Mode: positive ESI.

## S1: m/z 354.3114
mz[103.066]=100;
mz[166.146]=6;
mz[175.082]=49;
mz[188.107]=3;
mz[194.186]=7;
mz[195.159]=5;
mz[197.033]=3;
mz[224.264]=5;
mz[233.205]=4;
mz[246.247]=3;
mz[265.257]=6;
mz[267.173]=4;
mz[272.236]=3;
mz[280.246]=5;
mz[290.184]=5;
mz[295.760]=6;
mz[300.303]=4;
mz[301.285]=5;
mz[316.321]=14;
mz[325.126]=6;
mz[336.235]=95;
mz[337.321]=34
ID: Likely siloxane background ion. This scan alone may not settle the call. Observed at 592 s.

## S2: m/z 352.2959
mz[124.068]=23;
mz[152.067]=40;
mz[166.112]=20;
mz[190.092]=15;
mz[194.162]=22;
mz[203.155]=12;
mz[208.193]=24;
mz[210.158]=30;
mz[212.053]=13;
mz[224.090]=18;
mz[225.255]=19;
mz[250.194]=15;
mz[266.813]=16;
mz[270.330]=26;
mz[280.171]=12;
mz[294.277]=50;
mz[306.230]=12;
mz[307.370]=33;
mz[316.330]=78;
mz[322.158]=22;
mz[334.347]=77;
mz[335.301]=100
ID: Ion formula probably C20H38N3O2+. This scan alone may not settle the call. Some main peaks are unassigned, so the spectrum may be mixed. Observed at 644 s.

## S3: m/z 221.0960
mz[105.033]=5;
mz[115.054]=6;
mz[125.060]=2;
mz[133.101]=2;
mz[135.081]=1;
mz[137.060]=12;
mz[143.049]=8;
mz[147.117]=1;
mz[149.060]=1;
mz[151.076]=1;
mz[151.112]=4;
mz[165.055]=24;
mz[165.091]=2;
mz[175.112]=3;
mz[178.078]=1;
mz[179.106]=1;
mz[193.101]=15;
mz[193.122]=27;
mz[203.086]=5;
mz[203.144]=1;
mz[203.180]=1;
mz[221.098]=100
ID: The ion is C16H13O+. This scan alone may not settle the call. Observed at 609 s.

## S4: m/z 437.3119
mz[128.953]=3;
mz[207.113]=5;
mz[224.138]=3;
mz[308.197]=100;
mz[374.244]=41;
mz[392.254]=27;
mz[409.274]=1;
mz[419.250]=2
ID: Losses from the precursor: C2H7N to 392.254. Ranked ion formulas (unconfirmed): C23H41N4O4+ 0.65. Top candidate: [M+H]+ of C23H40N4O4. Under C23H41N4O4+: fragment formulas: 392.254 C21H34N3O4+, 374.244 C21H32N3O3+, 308.197 C16H26N3O3+, 207.113 C11H15N2O2+. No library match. Observed at 610 s.

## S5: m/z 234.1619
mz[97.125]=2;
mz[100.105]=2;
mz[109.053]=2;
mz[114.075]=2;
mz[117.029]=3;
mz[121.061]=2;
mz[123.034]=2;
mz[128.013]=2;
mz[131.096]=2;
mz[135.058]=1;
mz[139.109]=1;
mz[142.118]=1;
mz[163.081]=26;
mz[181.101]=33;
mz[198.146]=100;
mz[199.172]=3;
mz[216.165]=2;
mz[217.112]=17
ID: Ion formula probably C12H25ClNO+. This scan alone may not settle the call. Some main peaks are unassigned, so the spectrum may be mixed. Observed at 619 s.

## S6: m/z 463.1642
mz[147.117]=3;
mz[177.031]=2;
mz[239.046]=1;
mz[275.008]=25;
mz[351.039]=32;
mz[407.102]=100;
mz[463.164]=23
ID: Losses from the precursor: C4H8 to 407.102. Ranked ion formulas (unconfirmed): C29H23N2O4+ 0.41; C20H33O8P2+ 0.37. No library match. Observed at 595 s.

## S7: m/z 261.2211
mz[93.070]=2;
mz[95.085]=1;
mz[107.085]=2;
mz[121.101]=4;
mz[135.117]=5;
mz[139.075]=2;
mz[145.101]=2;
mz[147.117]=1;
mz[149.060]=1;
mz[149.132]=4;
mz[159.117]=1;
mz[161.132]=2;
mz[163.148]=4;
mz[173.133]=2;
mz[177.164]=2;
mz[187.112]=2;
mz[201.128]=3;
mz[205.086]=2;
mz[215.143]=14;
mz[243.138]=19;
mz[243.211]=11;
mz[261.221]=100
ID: The ion is C18H29O+. Observed at 584 s.

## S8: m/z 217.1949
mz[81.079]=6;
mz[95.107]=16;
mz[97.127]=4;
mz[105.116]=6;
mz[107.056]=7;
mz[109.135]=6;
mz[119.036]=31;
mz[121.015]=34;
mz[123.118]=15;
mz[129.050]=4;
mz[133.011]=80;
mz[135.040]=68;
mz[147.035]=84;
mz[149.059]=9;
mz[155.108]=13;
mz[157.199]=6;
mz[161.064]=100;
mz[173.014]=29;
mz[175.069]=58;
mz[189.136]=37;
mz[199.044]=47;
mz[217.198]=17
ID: The ion is C16H25+. This scan alone may not settle the call. Some main peaks are unassigned, so the spectrum may be mixed. Observed at 582 s.

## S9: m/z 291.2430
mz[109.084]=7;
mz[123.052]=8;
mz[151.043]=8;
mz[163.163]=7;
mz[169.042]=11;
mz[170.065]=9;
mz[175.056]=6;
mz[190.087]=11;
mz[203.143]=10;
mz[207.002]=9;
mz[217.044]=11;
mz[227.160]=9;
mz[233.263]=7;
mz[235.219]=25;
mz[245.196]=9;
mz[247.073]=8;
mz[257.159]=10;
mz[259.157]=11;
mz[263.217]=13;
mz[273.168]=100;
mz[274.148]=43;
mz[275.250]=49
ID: Ion formula probably C18H31N2O+. This scan alone may not settle the call. Observed at 625 s.

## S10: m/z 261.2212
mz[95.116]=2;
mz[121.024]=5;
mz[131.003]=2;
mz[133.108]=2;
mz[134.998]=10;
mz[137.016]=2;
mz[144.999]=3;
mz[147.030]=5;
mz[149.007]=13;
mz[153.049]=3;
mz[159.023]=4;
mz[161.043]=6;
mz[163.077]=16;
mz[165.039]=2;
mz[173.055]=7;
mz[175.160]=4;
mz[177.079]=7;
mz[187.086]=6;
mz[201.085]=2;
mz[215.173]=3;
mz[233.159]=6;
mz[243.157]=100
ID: Ion formula probably C18H29O+. This scan alone may not settle the call. Some main peaks are unassigned, so the spectrum may be mixed. Observed at 641 s.

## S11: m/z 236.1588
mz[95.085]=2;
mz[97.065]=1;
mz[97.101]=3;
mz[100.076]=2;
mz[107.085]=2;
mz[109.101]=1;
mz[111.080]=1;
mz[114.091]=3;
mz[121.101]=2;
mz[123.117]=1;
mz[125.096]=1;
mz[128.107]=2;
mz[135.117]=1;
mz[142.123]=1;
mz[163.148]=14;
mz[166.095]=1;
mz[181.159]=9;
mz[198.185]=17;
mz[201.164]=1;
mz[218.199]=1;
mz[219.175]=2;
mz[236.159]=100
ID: By mass alone: 163.148 C12H19+, 128.107 C7H14NO+, 114.091 C6H12NO+, 100.076 C5H10NO+. No confident formula. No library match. Observed at 650 s.

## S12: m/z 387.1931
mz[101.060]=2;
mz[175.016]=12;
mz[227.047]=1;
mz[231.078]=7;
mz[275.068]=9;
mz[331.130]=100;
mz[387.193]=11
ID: Losses from the precursor: C4H8 to 331.130. Ranked ion formulas (unconfirmed): C19H32O6P+ 0.36. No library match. Observed at 597 s.

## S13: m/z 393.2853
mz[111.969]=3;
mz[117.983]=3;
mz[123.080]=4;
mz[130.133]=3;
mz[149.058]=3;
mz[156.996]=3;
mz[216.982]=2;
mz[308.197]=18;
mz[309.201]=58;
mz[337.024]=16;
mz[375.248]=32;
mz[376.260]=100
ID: Ion formula probably C21H37N4O3+. Observed at 583 s.
Candidates for C21H33N3O3 [M+NH4]+, with the chance of each: CC(C)(C)C(=O)Nc1cc(NC(=O)C(C)(C)C)cc(NC(=O)C(C)(C)C)c1, p=0.35; N-[3,5-bis(3-methylbutanoylamino)phenyl]-3-methylbutanamide, CC(C)CC(=O)Nc1cc(NC(=O)CC(C)C)cc(NC(=O)CC(C)C)c1, p=0.18; other, p=0.47
Annotated peaks: 376.260: C21H34N3O3+; 308.197: C16H26N3O3+

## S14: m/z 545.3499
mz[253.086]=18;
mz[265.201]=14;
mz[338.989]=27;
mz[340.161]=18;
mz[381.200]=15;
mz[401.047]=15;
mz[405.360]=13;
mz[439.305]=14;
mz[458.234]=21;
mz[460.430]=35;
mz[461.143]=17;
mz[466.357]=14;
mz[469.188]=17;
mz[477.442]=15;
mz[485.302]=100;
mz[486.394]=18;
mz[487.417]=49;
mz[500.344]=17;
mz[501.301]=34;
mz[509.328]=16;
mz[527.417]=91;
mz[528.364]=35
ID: Ion formula probably C31H50N2O4P+. This ion alone may not settle the call. Observed at 579 s.

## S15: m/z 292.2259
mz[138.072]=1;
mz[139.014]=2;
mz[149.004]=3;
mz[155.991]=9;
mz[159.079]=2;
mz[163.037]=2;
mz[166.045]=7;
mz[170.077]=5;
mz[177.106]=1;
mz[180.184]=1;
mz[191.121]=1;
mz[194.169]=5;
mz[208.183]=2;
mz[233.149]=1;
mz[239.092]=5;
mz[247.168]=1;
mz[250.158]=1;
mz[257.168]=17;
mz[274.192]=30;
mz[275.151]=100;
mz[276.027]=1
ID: The ion is C18H30NO2+. This scan alone may not settle the call. Some main peaks are unassigned, so the spectrum may be mixed. Observed at 607 s.

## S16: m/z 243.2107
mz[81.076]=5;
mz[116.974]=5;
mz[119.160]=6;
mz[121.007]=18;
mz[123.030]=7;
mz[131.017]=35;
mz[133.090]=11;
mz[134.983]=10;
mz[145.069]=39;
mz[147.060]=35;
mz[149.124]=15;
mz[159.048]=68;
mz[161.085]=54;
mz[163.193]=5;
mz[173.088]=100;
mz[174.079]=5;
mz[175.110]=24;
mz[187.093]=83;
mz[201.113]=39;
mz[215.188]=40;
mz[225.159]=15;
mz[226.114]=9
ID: The ion is C18H27+. This scan alone may not settle the call. Some main peaks are unassigned, so the spectrum may be mixed. Observed at 627 s.

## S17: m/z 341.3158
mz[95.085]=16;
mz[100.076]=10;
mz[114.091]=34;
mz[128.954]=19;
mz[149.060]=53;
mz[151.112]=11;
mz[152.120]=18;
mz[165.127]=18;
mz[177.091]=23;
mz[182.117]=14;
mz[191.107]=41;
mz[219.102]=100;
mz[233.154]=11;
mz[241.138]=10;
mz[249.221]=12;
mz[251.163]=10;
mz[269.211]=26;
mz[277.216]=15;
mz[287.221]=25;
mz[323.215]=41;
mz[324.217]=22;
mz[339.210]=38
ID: Ion formula probably C20H41N2O2+. This scan alone may not settle the call. Observed at 635 s.

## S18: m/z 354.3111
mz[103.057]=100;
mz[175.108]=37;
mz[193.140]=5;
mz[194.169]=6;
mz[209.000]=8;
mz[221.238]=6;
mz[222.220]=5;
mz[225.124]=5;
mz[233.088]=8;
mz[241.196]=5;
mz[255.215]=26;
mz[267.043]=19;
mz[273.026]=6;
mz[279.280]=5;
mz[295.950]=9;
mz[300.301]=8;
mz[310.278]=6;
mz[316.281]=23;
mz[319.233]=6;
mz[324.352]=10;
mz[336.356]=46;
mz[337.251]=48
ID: Likely siloxane background ion. This scan alone may not settle the call. Observed at 656 s.

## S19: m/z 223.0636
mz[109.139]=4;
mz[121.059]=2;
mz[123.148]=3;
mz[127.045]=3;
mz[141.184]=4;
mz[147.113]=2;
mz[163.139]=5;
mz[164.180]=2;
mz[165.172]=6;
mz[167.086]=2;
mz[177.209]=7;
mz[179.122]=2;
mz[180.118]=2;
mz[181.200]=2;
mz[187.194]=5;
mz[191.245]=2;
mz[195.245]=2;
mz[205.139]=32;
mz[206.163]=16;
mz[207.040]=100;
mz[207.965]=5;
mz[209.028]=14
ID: Likely siloxane background ion. This scan alone may not settle the call. Observed at 630 s.

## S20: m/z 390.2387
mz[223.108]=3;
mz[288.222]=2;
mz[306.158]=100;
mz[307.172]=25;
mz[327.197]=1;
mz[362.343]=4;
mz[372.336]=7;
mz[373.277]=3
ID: The ion is C21H32N3O4+. This scan alone may not settle the call. Observed at 649 s.
Annotated peaks: 306.158: C16H22N2O4+•

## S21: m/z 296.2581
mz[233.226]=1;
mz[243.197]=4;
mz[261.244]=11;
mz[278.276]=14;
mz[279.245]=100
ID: The ion is C18H34NO2+. This scan alone may not settle the call. Some main peaks are unassigned, so the spectrum may be mixed. Observed at 643 s.

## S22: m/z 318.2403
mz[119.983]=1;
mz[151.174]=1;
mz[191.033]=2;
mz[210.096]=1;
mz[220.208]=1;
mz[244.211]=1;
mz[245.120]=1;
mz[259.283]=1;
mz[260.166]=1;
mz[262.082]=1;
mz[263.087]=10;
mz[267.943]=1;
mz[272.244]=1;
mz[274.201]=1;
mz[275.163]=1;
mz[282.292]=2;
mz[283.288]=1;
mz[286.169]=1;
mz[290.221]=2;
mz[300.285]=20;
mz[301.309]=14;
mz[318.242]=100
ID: The ion is C18H33NNaO2+. This ion alone may not settle the call. Observed at 581 s.

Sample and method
Sample origin: Homo sapiens
Mass spectrometer: LTQ Orbitrap Velos
This injection: treatment: MERS-CoV delta35 mutant infection; material: Calu-3 2B4 cells; time: 7 hours; method: lipidomics, positive mode
Dataset: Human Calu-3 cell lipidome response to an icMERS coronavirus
